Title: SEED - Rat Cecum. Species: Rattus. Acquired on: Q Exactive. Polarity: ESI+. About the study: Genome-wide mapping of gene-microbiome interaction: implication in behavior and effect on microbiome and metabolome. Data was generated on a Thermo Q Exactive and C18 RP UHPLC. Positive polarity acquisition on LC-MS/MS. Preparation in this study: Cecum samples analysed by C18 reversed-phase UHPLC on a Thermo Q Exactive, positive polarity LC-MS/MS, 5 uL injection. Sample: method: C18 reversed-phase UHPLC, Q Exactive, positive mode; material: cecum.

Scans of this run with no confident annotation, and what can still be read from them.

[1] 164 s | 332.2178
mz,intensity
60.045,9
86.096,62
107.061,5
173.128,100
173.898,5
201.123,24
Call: [M+H]+ of C15H29N3O5; a weak lead is Ser-Ile-Leu, CCC(C)C(NC(=O)C(N)CO)C(=O)NC(CC(C)C)C(=O)O or something close to it. Class: Carboxylic acids and derivatives.
Peak formulas, by exact mass: 201.123 = C9H17N2O3+; 173.128 = C8H17N2O2+; 107.061 = C6H7N2+; 86.096 = C5H12N+; 60.045 = C2H6NO+
Candidates for C15H29N3O5 [M+H]+, with the chance of each: Ser-Ile-Ile, CCC(C)C(NC(=O)C(NC(=O)C(N)CO)C(C)CC)C(=O)O: 0.16; Ser-Ile-Leu, CCC(C)C(NC(=O)C(N)CO)C(=O)NC(CC(C)C)C(=O)O: 0.10; Ser-Leu-Leu, CC(C)CC(NC(=O)C(CC(C)C)NC(=O)C(N)CO)C(=O)O: 0.04; Ser-Leu-Ile, CCC(C)C(NC(=O)C(CC(C)C)NC(=O)C(N)CO)C(=O)O: 0.04; something else: 0.66

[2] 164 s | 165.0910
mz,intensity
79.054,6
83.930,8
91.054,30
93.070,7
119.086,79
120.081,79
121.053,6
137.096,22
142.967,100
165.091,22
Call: Mass differences fit CO to 137.096, CH2O2 to 119.086. By mass alone: 137.096 C9H13O+, 120.081 C8H10N+, 119.086 C9H11+, 93.070 C7H9+, 91.054 C7H7+, 79.054 C6H7+.

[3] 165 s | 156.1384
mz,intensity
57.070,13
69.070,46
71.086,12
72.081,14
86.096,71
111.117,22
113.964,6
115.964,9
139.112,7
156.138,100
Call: Tentatively the lipid FA 9:1 amide (C9H17NO, [M+H]+).
Peak formulas, by exact mass: 156.138 = C9H18NO+ precursor; 139.112 = C9H15O+ (NH3 lost); 111.117 = C8H15+ (CH3NO lost); 86.096 = C5H12N+ (C4H6O lost); 72.081 = C4H10N+ (C5H8O lost); 71.086 = C5H11+ (C4H7NO lost); 69.070 = C5H9+ (C4H9NO lost); 57.070 = C4H9+ (C5H9NO lost)

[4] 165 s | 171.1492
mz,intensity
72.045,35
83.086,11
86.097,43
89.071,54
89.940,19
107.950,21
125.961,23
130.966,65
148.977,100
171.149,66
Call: Tentative composition C9H19N2O+. Much of the strong signal is not assigned to this ion.

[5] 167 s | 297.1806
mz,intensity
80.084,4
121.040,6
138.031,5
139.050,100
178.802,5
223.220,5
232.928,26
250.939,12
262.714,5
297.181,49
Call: C15H25N2O4+; most likely C15H24N2O4 as [M+H]+. No structure assigned. This scan alone may not settle the call.
Peak formulas, by exact mass: 297.181 = C15H25N2O4+ precursor; 139.050 = C6H7N2O2+; 121.040 = C6H5N2O+
Candidates for C15H24N2O4 [M+H]+, with the chance of each: CCOC(=O)c1cnn(C)c1COC1CCCC(OC)C1: 0.10; something else: 0.90

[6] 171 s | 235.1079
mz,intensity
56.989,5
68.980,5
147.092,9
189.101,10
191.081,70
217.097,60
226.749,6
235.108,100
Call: Tentatively 4-(2-hydroxyethyl)-6,7-dimethyl-1H-quinoxaline-2,3-dione, Cc1cc2[nH]c(=O)c(=O)n(CCO)c2cc1C (C12H14N2O3, [M+H]+).
Peak formulas, by exact mass: 235.108 = C12H15N2O3+ precursor; 217.097 = C12H13N2O2+ (H2O lost); 191.081 = C10H11N2O2+ (C2H4O lost); 189.101 = C11H13N2O+ (CH2O2 lost); 147.092 = C9H11N2+ (C3H4O3 lost)
Candidates for C12H14N2O3 [M+H]+, with the chance of each: 4-(2-hydroxyethyl)-6,7-dimethyl-1H-quinoxaline-2,3-dione, Cc1cc2[nH]c(=O)c(=O)n(CCO)c2cc1C: 0.54; something else: 0.46

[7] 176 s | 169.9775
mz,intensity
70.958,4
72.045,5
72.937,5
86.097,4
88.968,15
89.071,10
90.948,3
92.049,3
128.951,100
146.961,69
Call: Reads as inorganic or metal-containing ion.

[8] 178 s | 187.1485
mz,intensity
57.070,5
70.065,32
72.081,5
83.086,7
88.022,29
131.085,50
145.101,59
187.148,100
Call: Mass differences fit C3H6 to 145.101, C4H8 to 131.085. By mass alone: 145.101 C11H13+, 131.085 C10H11+, 83.086 C6H11+, 57.070 C4H9+.

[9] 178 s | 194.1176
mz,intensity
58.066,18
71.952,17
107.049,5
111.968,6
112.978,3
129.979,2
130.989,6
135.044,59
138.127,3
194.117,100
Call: C11H16NO2+; most likely C11H16NO2 as [M]+. No structure assigned.
Peak formulas, by exact mass: 194.117 = C11H16NO2+ precursor; 138.127 = C9H16N+ (C2O2 lost); 135.044 = C8H7O2+ (C3H9N lost); 107.049 = C7H7O+ (C4H9NO lost); 58.066 = C3H8N+
Candidates for C11H16NO2 [M]+, with the chance of each: (4-carboxyphenyl)methyl-trimethylazanium, C[N+](C)(C)Cc1ccc(C(=O)O)cc1: 0.48; (3-carboxyphenyl)methyl-trimethylazanium, C[N+](C)(C)Cc1cccc(C(=O)O)c1: 0.03; something else: 0.49

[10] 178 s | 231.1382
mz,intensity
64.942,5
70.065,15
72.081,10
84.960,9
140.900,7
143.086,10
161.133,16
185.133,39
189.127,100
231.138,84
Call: Mass differences fit C2H2O to 189.127, CH2O2 to 185.133. By mass alone: 161.133 C12H17+, 72.081 C4H10N+, 70.065 C4H8N+.

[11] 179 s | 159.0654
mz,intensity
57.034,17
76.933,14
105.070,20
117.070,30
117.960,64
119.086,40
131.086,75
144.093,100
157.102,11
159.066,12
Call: Tentative composition C7H11O4+. This scan alone may not settle the call.

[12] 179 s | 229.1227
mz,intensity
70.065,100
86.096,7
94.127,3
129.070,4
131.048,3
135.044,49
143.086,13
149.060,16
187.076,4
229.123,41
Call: By mass alone: 143.086 C11H11+, 86.096 C5H12N+, 70.065 C4H8N+.

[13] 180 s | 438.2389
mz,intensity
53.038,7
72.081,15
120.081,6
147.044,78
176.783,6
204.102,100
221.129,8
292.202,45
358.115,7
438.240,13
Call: Tentatively Dicoumaroyl Spermidine, O=C(C=Cc1ccc(O)cc1)NCCCCNCCCNC(=O)C=Cc1ccc(O)cc1 (C25H31N3O4, [M+H]+).
Peak formulas, by exact mass: 438.240 = C25H32N3O4+ precursor; 292.202 = C16H26N3O2+; 221.129 = C12H17N2O2+; 204.102 = C12H14NO2+; 147.044 = C9H7O2+; 120.081 = C8H10N+; 72.081 = C4H10N+; 53.038 = C4H5+
Candidates for C25H31N3O4 [M+H]+, with the chance of each: Dicoumaroyl Spermidine, O=C(C=Cc1ccc(O)cc1)NCCCCNCCCNC(=O)C=Cc1ccc(O)cc1: 0.51; O=C1CC(c2ccc(O)cc2)NCCCN(C(=O)C=Cc2ccc(O)cc2)CCCCN1: 0.09; O=C1CC(c2ccc(O)cc2)NCCCCN(C(=O)C=Cc2ccc(O)cc2)CCCN1 (in silico): 0.03; something else: 0.37

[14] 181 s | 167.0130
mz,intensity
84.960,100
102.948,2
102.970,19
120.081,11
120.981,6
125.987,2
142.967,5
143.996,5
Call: Reads as calcium adduct ion (CaC5H7N2O2+).

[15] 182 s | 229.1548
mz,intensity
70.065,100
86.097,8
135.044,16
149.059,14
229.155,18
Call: Tentative composition C11H21N2O3+. Class: Carboxylic acids and derivatives.
Peak formulas, by exact mass: 229.155 = C11H21N2O3+ precursor; 86.097 = C5H12N+; 70.065 = C4H8N+
Candidates for C11H20N2O3 [M+H]+, with the chance of each: Pro-ile, CCC(C)C(NC(=O)C1CCCN1)C(=O)O: 0.35; something else: 0.65

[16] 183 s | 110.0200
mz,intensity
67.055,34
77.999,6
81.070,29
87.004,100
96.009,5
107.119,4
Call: Reads as magnesium adduct ion (MgC2H4N3O+). This scan alone may not settle the call.

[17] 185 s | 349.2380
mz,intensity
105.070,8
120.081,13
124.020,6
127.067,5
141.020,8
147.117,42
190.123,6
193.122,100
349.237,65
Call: Candidate ion formulas, none certain: C21H33O4+ (59% of fragment height). By mass alone: 147.117 C11H15+, 120.081 C8H10N+, 105.070 C8H9+.

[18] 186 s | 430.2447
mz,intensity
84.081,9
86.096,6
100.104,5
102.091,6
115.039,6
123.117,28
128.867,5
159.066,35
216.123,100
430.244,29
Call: Likely COC(=O)CCC(=O)OCCN1C(C)(C)CC(OC(=O)CCC(=O)OC)CC1(C)C (C21H35NO8, [M+H]+). Class: Carboxylic acids and derivatives.
Peak formulas, by exact mass: 430.244 = C21H36NO8+ precursor; 216.123 = C10H18NO4+; 159.066 = C7H11O4+ (piece *CCOC(=O)CCC(=O)OC); 123.117 = C9H15+; 115.039 = C5H7O3+ (piece *C(=O)CCC(=O)OC); 102.091 = C5H12NO+; 86.096 = C5H12N+; 84.081 = C5H10N+ tetrahydropyridinium (piperidine type)
Candidates for C21H35NO8 [M+H]+, with the chance of each: COC(=O)CCC(=O)OCCN1C(C)(C)CC(OC(=O)CCC(=O)OC)CC1(C)C: 0.76; something else: 0.24

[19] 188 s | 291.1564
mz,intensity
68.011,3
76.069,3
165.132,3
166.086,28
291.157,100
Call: Tentative composition C15H24NaO4+. This scan alone may not settle the call.

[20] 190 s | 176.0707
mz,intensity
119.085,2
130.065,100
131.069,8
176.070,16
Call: Likely Indole-3-acetic acid, O=C(O)Cc1c[nH]c2ccccc12 (C10H9NO2, [M+H]+).
Peak formulas, by exact mass: 176.070 = C10H10NO2+ precursor; 130.065 = C9H8N+ indolylmethyl (quinolinium)
Candidates for C10H9NO2 [M+H]+, with the chance of each: Indole-3-acetic acid, O=C(O)Cc1c[nH]c2ccccc12: 0.77; something else: 0.23

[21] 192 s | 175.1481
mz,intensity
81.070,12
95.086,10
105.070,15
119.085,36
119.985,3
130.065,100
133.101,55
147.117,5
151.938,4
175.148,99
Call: Composition C13H19+; not identified further.
Peak formulas, by exact mass: 175.148 = C13H19+ precursor; 147.117 = C11H15+ (C2H4 lost); 133.101 = C10H13+ (C3H6 lost); 119.085 = C9H11+ (C4H8 lost); 105.070 = C8H9+ (C5H10 lost); 95.086 = C7H11+ (C6H8 lost); 81.070 = C6H9+ (C7H10 lost)

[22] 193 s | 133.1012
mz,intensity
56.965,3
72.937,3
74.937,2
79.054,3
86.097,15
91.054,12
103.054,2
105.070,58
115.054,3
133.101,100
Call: Mass differences fit C2H4 to 105.070, C3H6 to 91.054. By mass alone: 105.070 C8H9+, 91.054 C7H7+, 79.054 C6H7+.

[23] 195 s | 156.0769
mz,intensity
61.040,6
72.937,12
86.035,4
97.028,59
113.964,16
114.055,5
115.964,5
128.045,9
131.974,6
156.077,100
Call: C6H10N3O2+; most likely C6H9N3O2 as [M+H]+. No structure assigned.
Peak formulas, by exact mass: 156.077 = C6H10N3O2+ precursor; 128.045 = C4H6N3O2+ (C2H4 lost); 114.055 = C5H8NO2+ (CH2N2 lost); 97.028 = C5H5O2+ (CH5N3 lost)
Candidates for C6H9N3O2 [M+H]+, with the chance of each: 5-ethyl-2-imino-1,3-diazinane-4,6-dione, CCC1C(=O)NC(=N)NC1=O: 0.34; 2-amino-3,5,6,7a-tetrahydrofuro[2,3-d]pyrimidin-4-ol, NC1=NC2OCCC2=C(O)N1: 0.04; something else: 0.62

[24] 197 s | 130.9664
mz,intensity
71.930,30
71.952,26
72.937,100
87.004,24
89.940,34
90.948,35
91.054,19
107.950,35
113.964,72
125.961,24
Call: Reads as inorganic or metal-containing ion.

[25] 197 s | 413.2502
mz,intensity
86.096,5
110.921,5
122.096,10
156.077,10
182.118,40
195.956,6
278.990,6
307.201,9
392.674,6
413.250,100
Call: Candidate ion formulas, none certain: C18H33N6O5+ (61% of fragment height). By mass alone: 156.077 C6H10N3O2+, 122.096 C8H12N+, 86.096 C5H12N+.

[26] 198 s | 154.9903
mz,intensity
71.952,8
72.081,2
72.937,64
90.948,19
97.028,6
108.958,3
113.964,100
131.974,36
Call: Reads as inorganic or metal-containing ion.

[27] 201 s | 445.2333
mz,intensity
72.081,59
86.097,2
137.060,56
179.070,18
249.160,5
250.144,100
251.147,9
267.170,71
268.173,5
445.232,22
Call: Tentatively JBIR-94, COc1cc(CCC(=O)NCCCCNC(=O)CCc2ccc(O)c(OC)c2)ccc1O (C24H32N2O6, [M+H]+).
Peak formulas, by exact mass: 445.232 = C24H33N2O6+ precursor; 267.170 = C14H23N2O3+; 250.144 = C14H20NO3+; 249.160 = C14H21N2O2+; 179.070 = C10H11O3+; 137.060 = C8H9O2+; 72.081 = C4H10N+
Candidates for C24H32N2O6 [M+H]+, with the chance of each: JBIR-94, COc1cc(CCC(=O)NCCCCNC(=O)CCc2ccc(O)c(OC)c2)ccc1O: 0.70; something else: 0.30

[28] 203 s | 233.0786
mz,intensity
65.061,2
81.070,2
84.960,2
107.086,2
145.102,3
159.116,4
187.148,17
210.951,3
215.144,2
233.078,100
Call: Tentative composition C11H14NaO4+. The call may need more than this one scan.

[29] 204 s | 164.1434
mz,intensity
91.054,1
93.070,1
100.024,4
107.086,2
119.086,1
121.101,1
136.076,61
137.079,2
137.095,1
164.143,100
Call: Composition C11H18N+; not identified further.

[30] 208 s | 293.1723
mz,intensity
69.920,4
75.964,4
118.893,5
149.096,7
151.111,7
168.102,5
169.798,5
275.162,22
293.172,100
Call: Tentative composition C15H26NaO4+.
Peak formulas, by exact mass: 293.172 = C15H26NaO4+ precursor; 275.162 = C15H24NaO3+ (H2O lost); 151.111 = C10H15O+; 149.096 = C10H13O+
